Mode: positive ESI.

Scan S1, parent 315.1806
strong (>30%): 130.065 [C9H8N+] 298.155 [C17H20N3O2+ (loss of NH3)]
medium (5-30%): 96.048 113.033 128.106 129.105 131.065 134.049 149.061 150.086 167.081 [C8H11N2O2+] 169.095 170.061 173.132 [C13H17+] 197.026 197.127 225.138 [C15H17N2+ (loss of C2H6N2O2)] 249.126
Best ion formula, uncertain: C17H23N4O2+. Retention time: 0.7 min.

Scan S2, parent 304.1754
strong (>30%): 217.133 [C13H17N2O+ (loss of C2H5N3O)] 245.129 [C14H17N2O2+ (loss of CH5N3)]
medium (5-30%): 86.097 [C5H12N+] 91.054 [C7H7+] 120.080 [C8H10N+] 159.112 [C7H15N2O2+] 172.110 175.089 200.107 [C13H14NO+] 218.136 246.133 270.124 287.148 304.173 [C15H22N5O2+ precursor]
weak (<5%): 98.059 201.125 216.113 [C12H14N3O+ (loss of C3H8N2O)] 288.148
[M+H]+ of C15H21N5O2; probably N=C(N)NCCCC1NC(=O)C(Cc2ccccc2)NC1=O or a near isomer. Likely class: Carboxylic acids and derivatives. Retention time: 0.7 min.
Possible structures for C15H21N5O2 [M+H]+ (probability): N=C(N)NCCCC1NC(=O)C(Cc2ccccc2)NC1=O, p=0.77; other, p=0.23

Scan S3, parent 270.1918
strong (>30%): 183.149 [C10H19N2O+ (loss of C2H5N3O)] 211.143 [C11H19N2O2+ (loss of CH5N3)]
medium (5-30%): 98.060 [C5H8NO+] 110.058 113.108 [C6H13N2+] 138.128 [C9H16N+] 141.103 [C7H13N2O+] 155.081 [C7H11N2O2+] 166.123 [C10H16NO+] 184.153 212.147 270.191 [C12H24N5O2+ precursor]
weak (<5%): 98.093 114.095 115.091 127.087 182.164 213.143
[M+H]+ of C12H23N5O2; a weak lead is cyclo(L-Leu-Arg), CC(C)CC1NC(=O)C(CCCNC(=N)N)NC1=O or something close to it. Likely class: Carboxylic acids and derivatives. Retention time: 0.8 min.
Possible structures for C12H23N5O2 [M+H]+ (probability): cyclo(L-Leu-Arg), CC(C)CC1NC(=O)C(CCCNC(=N)N)NC1=O, p=0.44; CCC(C)C1NC(=O)C(CCCNC(=N)N)NC1=O (in silico), p=0.07; other, p=0.49

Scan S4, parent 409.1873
strong (>30%): 146.060 [C9H8NO+] 188.070 [C11H10NO2+]
medium (5-30%): 115.079 118.064 [C8H8N+] 120.080 [C8H10N+] 136.076 [C8H10NO+] 144.084 170.059 [C11H8NO+] 175.122 180.094 189.071 202.083 205.097 [C11H13N2O2+] 207.113 [C11H15N2O2+] 221.092 [C11H13N2O3+] 235.107 [C12H15N2O3+] 349.133 351.827
Best ion formula, uncertain: C22H25N4O4+. Retention time: 0.9 min.

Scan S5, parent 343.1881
strong (>30%): 130.064 [C9H8N+] 155.081 [C7H11N2O2+] 170.059 [C9H6N4+•] 284.138 [C16H18N3O2+ (loss of CH5N3)]
medium (5-30%): 131.068 136.079 141.065 [C6H9N2O2+] 152.083 153.067 157.078 197.102 211.119 [C9H15N4O2+] 222.051 239.114 285.146 [C14H17N6O+ (loss of C3H6O)] 326.161 [C17H20N5O2+ (loss of NH3)] 341.137 343.187 [C17H23N6O2+ precursor]
Best ion formula, uncertain: C17H23N6O2+. This scan alone may not settle the call. Retention time: 0.9 min.

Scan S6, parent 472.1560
strong (>30%): 178.072
medium (5-30%): 124.037 126.054 137.049 169.133 179.066 [C5H11N2O5+] 189.122 249.122 262.969 270.181 278.005 286.137 291.103 [C8H15N6O6+] 295.097 306.008 326.189 346.985 355.228
Best ion formula, uncertain: C20H22N7O7+. Likely class: Carboxylic acids and derivatives. Retention time: 1.4 min.
Possible structures for C20H21N7O7 [M+H]+ (probability): 10-Formyldihydrofolate, Nc1nc2c(c(=O)[nH]1)N=C(CN(C=O)c1ccc(C(=O)NC(CCC(=O)O)C(=O)O)cc1)CN2, p=0.47; Nc1nc2c(c(=O)[nH]1)N1C(=O)N(c3ccc(C(=O)NC(CCC(=O)O)C(=O)O)cc3)CC1CN2, p=0.03; other, p=0.50

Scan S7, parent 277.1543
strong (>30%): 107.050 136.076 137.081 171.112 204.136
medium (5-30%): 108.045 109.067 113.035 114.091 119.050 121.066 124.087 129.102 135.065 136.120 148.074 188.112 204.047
Best ion formula, uncertain: C15H21N2O3+. This scan alone may not settle the call. Retention time: 2.6 min.

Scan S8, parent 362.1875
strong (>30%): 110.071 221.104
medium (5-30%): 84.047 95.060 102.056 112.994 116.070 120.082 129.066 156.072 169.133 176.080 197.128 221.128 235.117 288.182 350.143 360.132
By mass alone: 129.066 C5H9N2O2+, 116.070 C5H10NO2+, 110.071 C5H8N3+, 95.060 C5H7N2+. Often a marker: 110.071 (histidine immonium); isomers are possible. Retention time: 2.6 min.

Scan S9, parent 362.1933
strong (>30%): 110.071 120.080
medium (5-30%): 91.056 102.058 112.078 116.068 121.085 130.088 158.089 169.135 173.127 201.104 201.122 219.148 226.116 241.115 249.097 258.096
By mass alone: 120.080 C8H10N+, 110.071 C5H8N3+. Often a marker: 120.080 (phenylalanine immonium), 110.071 (histidine immonium); isomers are possible. Retention time: 2.7 min.

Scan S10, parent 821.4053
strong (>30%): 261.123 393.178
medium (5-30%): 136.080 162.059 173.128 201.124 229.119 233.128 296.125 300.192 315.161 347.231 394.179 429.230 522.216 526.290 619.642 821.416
Unknown. Retention time: 2.7 min.

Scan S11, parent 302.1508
strong (>30%): 132.081 [C9H10N+] 159.091 [C10H11N2+]
medium (5-30%): 84.081 [C5H10N+] 98.064 110.073 114.056 115.051 117.062 120.082 130.066 [C9H8N+] 133.096 [C5H13N2O2+] 142.064 [C10H8N+] 143.116 144.083 157.112 160.091 170.063 285.104
Ion C16H20N3O3+, likely [M+H]+ of C16H19N3O3; structure open. This scan alone may not settle the call. Retention time: 2.7 min.
Possible structures for C16H19N3O3 [M+H]+ (probability): trp-pro, NC(Cc1c[nH]c2ccccc12)C(=O)N1CCCC1C(=O)O, p=0.17; COC(=O)C1(NC(=O)C(N)Cc2c[nH]c3ccccc23)CC1, p=0.03; NC(Cc1cc2ccccc2[nH]1)C(=O)N1CCCC1C(=O)O, p=0.03; other, p=0.77

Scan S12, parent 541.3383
strong (>30%): 191.070 [C11H11O3+] 377.255 [C20H33N4O3+] 541.340 [C30H45N4O5+ precursor]
medium (5-30%): 112.114 129.137 [C7H17N2+] 151.075 [C9H11O2+] 155.121 185.162 192.073 247.144 [C14H19N2O2+] 248.128 [C14H18NO3+] 277.193 303.167 [C12H23N4O5+] 351.275 [C19H35N4O2+] 362.244 [C20H32N3O3+] 378.255 [C26H34O2+•] 436.210 524.309
Ion C30H45N4O5+, likely [M+H]+ of C30H44N4O5; structure open. Retention time: 2.9 min.

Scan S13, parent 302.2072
strong (>30%): 86.095 143.117 [C7H15N2O+] 257.107
medium (5-30%): 84.077 110.072 [C5H8N3+] 125.107 [C7H13N2+] 144.123 154.120 156.107 158.096 [C11H12N+] 173.095 [C12H13O+] 182.062 211.117 221.085 229.073 231.052 239.097 245.185
Ion C14H28N3O4+, likely [M+H]+ of C14H27N3O4; structure open. Retention time: 2.9 min.
Possible structures for C14H27N3O4 [M+H]+ (probability): Gly-Ile-Ile, CCC(C)C(NC(=O)C(NC(=O)CN)C(C)CC)C(=O)O, p=0.20; Val-Ala-Ile, CCC(C)C(NC(=O)C(C)NC(=O)C(N)C(C)C)C(=O)O, p=0.13; Gly-Leu-Ile, CCC(C)C(NC(=O)C(CC(C)C)NC(=O)CN)C(=O)O, p=0.11; Gly-Ile-Leu, CCC(C)C(NC(=O)CN)C(=O)NC(CC(C)C)C(=O)O, p=0.07; Ala-Val-Ile, CCC(C)C(NC(=O)C(NC(=O)C(C)N)C(C)C)C(=O)O, p=0.05; other, p=0.44

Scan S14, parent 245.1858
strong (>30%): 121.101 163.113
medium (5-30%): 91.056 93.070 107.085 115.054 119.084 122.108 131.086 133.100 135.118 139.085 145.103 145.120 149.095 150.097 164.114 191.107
By mass alone: 121.101 C9H13+, 107.085 C8H11+. Retention time: 2.9 min.

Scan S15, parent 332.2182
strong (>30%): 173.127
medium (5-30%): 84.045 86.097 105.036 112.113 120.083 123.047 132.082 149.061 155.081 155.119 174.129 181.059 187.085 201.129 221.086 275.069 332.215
Best ion formula, uncertain: C15H30N3O5+. This scan alone may not settle the call. Retention time: 3.0 min.

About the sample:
Sample origin: Mus musculus
Mass spectrometer: impact
Sample metadata: method: C18 RP-UHPLC, Bruker Maxis Impact, positive ESI; extract: methanol-water (1:1); material: caecum tissue; health: healthy
Dataset: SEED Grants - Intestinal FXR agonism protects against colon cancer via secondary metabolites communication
